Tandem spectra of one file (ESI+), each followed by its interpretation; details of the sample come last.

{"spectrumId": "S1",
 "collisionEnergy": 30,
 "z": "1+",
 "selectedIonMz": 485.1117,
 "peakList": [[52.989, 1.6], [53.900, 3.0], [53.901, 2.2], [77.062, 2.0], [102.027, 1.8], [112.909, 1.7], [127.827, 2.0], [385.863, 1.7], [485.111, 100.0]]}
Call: The ion is C23H21F3N2NaO3S+. Another ion of the same compound would help confirm this. RT = 2.3 min

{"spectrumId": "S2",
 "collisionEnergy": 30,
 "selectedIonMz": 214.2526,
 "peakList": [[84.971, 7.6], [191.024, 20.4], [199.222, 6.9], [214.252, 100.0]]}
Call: Tentative composition C14H32N+. The spectrum may be mixed. RT = 2.4 min

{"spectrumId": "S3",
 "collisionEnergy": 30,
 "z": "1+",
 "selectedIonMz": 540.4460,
 "peakList": [[61.977, 4.4], [63.033, 4.3], [87.045, 5.2, "C4H7O2+"], [89.060, 100.0], [133.086, 82.1], [177.112, 14.0], [210.172, 79.4], [216.089, 4.3], [338.041, 5.2], [364.704, 5.3], [372.043, 6.0], [391.168, 5.8], [407.775, 4.9], [418.459, 4.8]]}
Call: Tentatively CCCCCCCCCCCCCCOCCOCCOCCOCCOCCOCCOCCO or a related isomer (C28H58O8, [M+NH4]+). Likely class: Organooxygen compounds. This scan alone may not settle the call. RT = 2.5 min.
Candidates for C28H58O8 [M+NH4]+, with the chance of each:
  CCCCCCCCCCCCCCOCCOCCOCCOCCOCCOCCOCCO 0.56
  something else 0.44

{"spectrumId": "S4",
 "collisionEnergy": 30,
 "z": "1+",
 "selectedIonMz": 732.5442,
 "peakList": [[87.044, 14.0, "C4H7O2+"], [89.060, 100.0, "C4H9O2+"], [90.922, 7.7], [126.016, 6.8], [133.086, 53.8, "C6H13O3+"], [146.875, 6.1], [157.087, 6.4, "C8H13O3+"], [365.366, 6.3], [458.994, 7.8], [481.184, 7.6], [591.899, 7.1], [678.222, 7.2], [698.998, 9.7]]}
Call: Tentatively CCCCCCCCCCCCOCCOCCOCCOCCOCCOCCOCCOCCOCCOCCOCCOCCO or a related isomer (C36H74O13, [M+NH4]+). Likely class: Organooxygen compounds. RT = 2.5 min.
Candidates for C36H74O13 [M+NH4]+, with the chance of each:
  CCCCCCCCCCCCOCCOCCOCCOCCOCCOCCOCCOCCOCCOCCOCCOCCO 0.45
  CCCCCCCCCCCCC(O)COCCOCCOCCOCCOCCOCCOCCOCCOCCOCCOCCO 0.03
  something else 0.52

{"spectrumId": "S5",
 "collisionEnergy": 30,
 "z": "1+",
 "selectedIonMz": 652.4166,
 "peakList": [[62.087, 5.9], [78.957, 5.8], [146.011, 6.1], [161.969, 6.8], [168.137, 5.5], [184.073, 100.0, "C5H15NO4P+"], [186.056, 5.9, "C11H8NO2+"]]}
Call: A weak lead: PC 24:1;O2, C32H63NO10P, [M]+. This scan alone may not settle the call. RT = 2.3 min

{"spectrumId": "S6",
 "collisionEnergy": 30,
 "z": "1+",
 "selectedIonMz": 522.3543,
 "peakList": [[51.022, 5.5], [60.081, 15.9, "C3H10N+"], [76.874, 6.4], [184.073, 100.0, "C5H15NO4P+"], [188.984, 5.3], [212.770, 19.1], [212.782, 20.1], [265.252, 6.2], [275.332, 5.9], [307.342, 6.2]]}
Call: Tentative composition C26H53NO7P+. RT = 2.4 min

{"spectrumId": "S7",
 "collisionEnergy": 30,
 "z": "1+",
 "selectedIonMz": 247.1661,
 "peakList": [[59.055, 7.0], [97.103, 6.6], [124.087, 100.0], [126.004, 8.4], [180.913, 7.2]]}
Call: The ion at 124.087 would be the monomer if this is a proton-bound dimer. Small ions: 124.087 C6H10N3+. Candidate ion formulas, none certain: C12H19N6+, score 0.20. RT = 2.3 min

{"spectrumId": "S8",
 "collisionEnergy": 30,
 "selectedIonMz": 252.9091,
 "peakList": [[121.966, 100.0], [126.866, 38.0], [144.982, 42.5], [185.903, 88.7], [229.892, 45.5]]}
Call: Reads as inorganic or metal-containing ion. RT = 2.4 min

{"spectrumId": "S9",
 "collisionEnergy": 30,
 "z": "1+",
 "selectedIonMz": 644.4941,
 "peakList": [[57.071, 10.5, "C4H9+"], [89.060, 100.0, "C4H9O2+"], [133.086, 55.5, "C6H13O3+"], [177.112, 9.5, "C8H17O4+"], [289.133, 8.0], [311.783, 7.4], [523.201, 8.5], [608.929, 9.0], [614.818, 8.6]]}
Call: Likely formula C32H66O11 ([M+NH4]+, ion C32H70NO11+). Likely class: Organooxygen compounds. RT = 2.4 min.
Candidates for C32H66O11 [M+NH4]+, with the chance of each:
  CCCCCCCCCCCCOCCOCCOCCOCCOCCOCCOCCOCCOCCOCCO 0.20
  CC(C)CC(C)CC(CC(C)C)OCCOCCOCCOCCOCCOCCOCCOCCOCCOCCO 0.06
  CCCCCCCCCCC(C)OCCOCCOCCOCCOCCOCCOCCOCCOCCOCCO (in silico) 0.04
  something else 0.70

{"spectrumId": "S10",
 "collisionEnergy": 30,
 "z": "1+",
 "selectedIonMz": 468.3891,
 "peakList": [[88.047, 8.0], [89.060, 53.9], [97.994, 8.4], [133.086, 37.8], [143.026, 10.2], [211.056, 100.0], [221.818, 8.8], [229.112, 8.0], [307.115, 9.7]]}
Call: Tentative composition C24H54NO7+. This scan alone may not settle the call. RT = 2.4 min

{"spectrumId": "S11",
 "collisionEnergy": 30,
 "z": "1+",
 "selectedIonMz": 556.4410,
 "peakList": [[57.070, 14.7, "C4H9+"], [63.053, 7.1], [71.086, 7.5, "C5H11+"], [89.060, 100.0, "C4H9O2+"], [133.086, 69.9, "C6H13O3+"], [177.112, 16.7, "C8H17O4+"], [210.046, 28.8], [210.059, 83.9], [227.121, 5.9], [233.218, 6.4], [243.297, 6.3], [269.025, 5.5], [286.008, 6.4], [389.715, 8.5], [398.742, 6.6], [403.683, 7.6], [447.890, 8.1]]}
Call: [M+NH4]+ of C28H58O9; probably Octaethylene glycol monododecyl ether, CCCCCCCCCCCCOCCOCCOCCOCCOCCOCCOCCOCCO or a near isomer. RT = 2.5 min.
Candidates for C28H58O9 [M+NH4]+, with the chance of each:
  Octaethylene glycol monododecyl ether, CCCCCCCCCCCCOCCOCCOCCOCCOCCOCCOCCOCCO 0.74
  something else 0.26

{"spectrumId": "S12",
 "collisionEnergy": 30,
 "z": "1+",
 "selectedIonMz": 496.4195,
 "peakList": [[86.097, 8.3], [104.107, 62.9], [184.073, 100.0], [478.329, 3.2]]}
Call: Small ions: 104.107 C5H14NO+, 86.097 C5H12N+. Commonly read as 104.107 (choline), though other structures fit. The spectrum may be mixed. RT = 2.5 min

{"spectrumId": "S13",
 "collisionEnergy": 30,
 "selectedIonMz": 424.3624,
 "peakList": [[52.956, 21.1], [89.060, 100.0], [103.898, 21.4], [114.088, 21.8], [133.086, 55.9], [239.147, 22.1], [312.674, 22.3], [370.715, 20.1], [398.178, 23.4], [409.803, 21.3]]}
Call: Tentative composition C22H50NO6+. This spectrum alone may not be enough to confirm it. RT = 2.4 min

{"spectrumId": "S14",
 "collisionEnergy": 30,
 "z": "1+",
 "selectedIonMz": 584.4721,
 "peakList": [[79.002, 5.0, "CH3O4+"], [89.060, 100.0, "C4H9O2+"], [98.069, 6.4], [133.086, 70.5, "C6H13O3+"], [165.117, 5.1], [177.112, 9.7, "C8H17O4+"], [192.858, 5.3], [210.259, 6.4], [210.262, 6.9], [217.835, 5.3], [217.858, 4.9], [263.849, 5.1], [322.935, 5.2], [574.083, 5.7]]}
Call: Tentatively CCCCCCCCCCCCCCOCCOCCOCCOCCOCCOCCOCCOCCO or a related isomer (C30H62O9, [M+NH4]+). Likely class: Organooxygen compounds. RT = 2.5 min.
Candidates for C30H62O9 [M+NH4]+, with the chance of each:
  CCCCCCCCCCCCCCOCCOCCOCCOCCOCCOCCOCCOCCO 0.35
  something else 0.65

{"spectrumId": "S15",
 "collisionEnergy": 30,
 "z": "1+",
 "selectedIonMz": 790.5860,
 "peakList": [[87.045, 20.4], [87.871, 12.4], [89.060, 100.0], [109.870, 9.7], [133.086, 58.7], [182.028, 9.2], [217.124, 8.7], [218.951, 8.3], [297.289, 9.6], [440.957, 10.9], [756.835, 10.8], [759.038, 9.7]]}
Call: Small ions: 133.086 C6H13O3+, 89.060 C4H9O2+, 87.045 C4H7O2+. Commonly read as 133.086 (polyethylene glycol unit), 89.060 (polyethylene glycol unit), though other structures fit. RT = 2.4 min

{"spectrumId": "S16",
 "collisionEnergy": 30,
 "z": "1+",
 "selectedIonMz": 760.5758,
 "peakList": [[86.923, 8.2], [89.060, 100.0, "C4H9O2+"], [91.078, 7.1], [91.871, 7.0], [133.086, 44.4, "C6H13O3+"], [161.968, 8.2, "C3NO7+"], [247.863, 8.3], [279.009, 7.5], [365.359, 7.5], [387.329, 7.9], [442.425, 8.6], [627.415, 9.1]]}
Call: Tentatively CCCCCCCCCCCCCCOCCOCCOCCOCCOCCOCCOCCOCCOCCOCCOCCOCCO or a related isomer (C38H78O13, [M+NH4]+). Likely class: Organooxygen compounds. This scan alone may not settle the call. RT = 2.4 min.
Candidates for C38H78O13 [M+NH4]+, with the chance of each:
  CCCCCCCCCCCCCCOCCOCCOCCOCCOCCOCCOCCOCCOCCOCCOCCOCCO 0.58
  something else 0.42

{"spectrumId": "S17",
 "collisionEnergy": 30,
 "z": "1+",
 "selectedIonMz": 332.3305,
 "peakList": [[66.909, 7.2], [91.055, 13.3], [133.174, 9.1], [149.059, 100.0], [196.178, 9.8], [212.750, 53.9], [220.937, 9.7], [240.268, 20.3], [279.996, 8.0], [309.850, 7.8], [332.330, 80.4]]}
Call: The ion is C23H42N+. This scan alone may not settle the call. Some main peaks are unassigned, so the spectrum may be mixed. The spectrum may be mixed. RT = 2.4 min

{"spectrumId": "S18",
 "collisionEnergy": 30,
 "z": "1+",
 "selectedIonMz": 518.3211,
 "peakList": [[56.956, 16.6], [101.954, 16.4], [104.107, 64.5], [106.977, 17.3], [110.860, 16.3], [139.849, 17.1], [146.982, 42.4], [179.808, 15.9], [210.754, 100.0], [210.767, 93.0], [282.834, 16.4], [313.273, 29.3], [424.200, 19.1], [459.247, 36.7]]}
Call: The ion is C24H50NNaO7P+. Some main peaks are unassigned, so the spectrum may be mixed. RT = 2.4 min

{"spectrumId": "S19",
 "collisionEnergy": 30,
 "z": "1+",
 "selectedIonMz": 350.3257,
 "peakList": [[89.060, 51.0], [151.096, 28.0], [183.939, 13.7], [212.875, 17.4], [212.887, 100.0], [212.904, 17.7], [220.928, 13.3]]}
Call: Tentative composition C19H44NO4+. Some main peaks are unassigned, so the spectrum may be mixed. RT = 2.3 min

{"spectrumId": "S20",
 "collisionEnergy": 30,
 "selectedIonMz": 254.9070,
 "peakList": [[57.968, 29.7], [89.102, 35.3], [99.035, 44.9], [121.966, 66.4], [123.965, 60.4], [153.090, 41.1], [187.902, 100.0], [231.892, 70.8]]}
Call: Reads as inorganic or metal-containing ion. RT = 2.4 min

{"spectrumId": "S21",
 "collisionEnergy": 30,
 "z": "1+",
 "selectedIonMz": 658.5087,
 "peakList": [[87.044, 7.6, "C4H7O2+"], [89.060, 100.0, "C4H9O2+"], [133.086, 69.8, "C6H13O3+"], [159.142, 3.2], [177.112, 12.4, "C8H17O4+"]]}
Call: Likely formula C33H68O11 ([M+NH4]+, ion C33H72NO11+). Likely class: Organooxygen compounds. RT = 2.5 min.
Candidates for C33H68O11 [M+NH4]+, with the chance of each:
  C13-Alcohol-10-ethoxylate, CCCCCCCCCCCCCOCCOCCOCCOCCOCCOCCOCCOCCOCCOCCO 0.15
  CCCCCCCCCCCC(C)OCCOCCOCCOCCOCCOCCOCCOCCOCCOCCO 0.15
  CC(C)CCCCCCCCCCOCCOCCOCCOCCOCCOCCOCCOCCOCCOCCO 0.05
  something else 0.65

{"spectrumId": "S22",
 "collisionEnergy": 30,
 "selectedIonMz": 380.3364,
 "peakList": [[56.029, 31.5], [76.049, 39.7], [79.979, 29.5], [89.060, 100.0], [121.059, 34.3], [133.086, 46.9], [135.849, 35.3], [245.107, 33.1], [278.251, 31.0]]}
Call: Tentatively 3,6,9,12-Tetraoxatetracosan-1-ol, CCCCCCCCCCCCOCCOCCOCCOCCO or a related isomer (C20H42O5, [M+NH4]+). Some main peaks are unassigned, so the spectrum may be mixed. RT = 2.4 min

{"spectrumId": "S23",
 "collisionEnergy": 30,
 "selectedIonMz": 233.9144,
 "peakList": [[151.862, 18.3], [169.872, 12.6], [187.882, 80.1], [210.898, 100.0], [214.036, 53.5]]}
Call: Reads as inorganic or metal-containing ion. RT = 2.4 min

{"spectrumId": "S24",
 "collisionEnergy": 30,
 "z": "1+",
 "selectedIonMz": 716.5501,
 "peakList": [[56.935, 5.9], [62.088, 6.5], [87.044, 9.8, "C4H7O2+"], [89.060, 100.0, "C4H9O2+"], [104.128, 5.9], [133.086, 71.4, "C6H13O3+"], [134.896, 6.4], [177.111, 10.0, "C8H17O4+"], [197.239, 6.6], [225.263, 7.0], [246.952, 6.8], [255.137, 6.3], [255.174, 6.2, "C18H23O+"], [282.921, 6.5], [287.802, 6.1], [429.300, 7.0], [589.686, 6.6], [667.900, 7.6]]}
Call: Likely formula C36H74O12 ([M+NH4]+, ion C36H78NO12+). Likely class: Organooxygen compounds. This scan alone may not settle the call. RT = 2.4 min.
Candidates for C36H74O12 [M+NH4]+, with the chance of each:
  CCCCCCCCCCCCCCOCCOCCOCCOCCOCCOCCOCCOCCOCCOCCOCCO 0.33
  something else 0.67

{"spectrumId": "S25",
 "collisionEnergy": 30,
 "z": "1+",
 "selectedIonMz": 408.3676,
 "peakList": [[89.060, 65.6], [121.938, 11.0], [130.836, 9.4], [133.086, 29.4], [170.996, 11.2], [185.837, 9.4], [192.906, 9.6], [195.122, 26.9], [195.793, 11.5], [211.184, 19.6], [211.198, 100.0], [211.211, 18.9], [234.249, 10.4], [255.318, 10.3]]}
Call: The ion is C22H50NO5+. This scan alone may not settle the call. Some main peaks are unassigned, so the spectrum may be mixed. RT = 2.5 min

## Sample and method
Instrument: Thermo Q Exactive HF-X Orbitrap
Sample metadata: run type: pooled QC; method: reversed phase C30, polarity switching; chromatography: Reversed phase; Thermo Accucore C30 (150 x 2.1 mm, 2.6 µm); sample source: Plasma VLDL Fraction; material: Blood (plasma)
Project: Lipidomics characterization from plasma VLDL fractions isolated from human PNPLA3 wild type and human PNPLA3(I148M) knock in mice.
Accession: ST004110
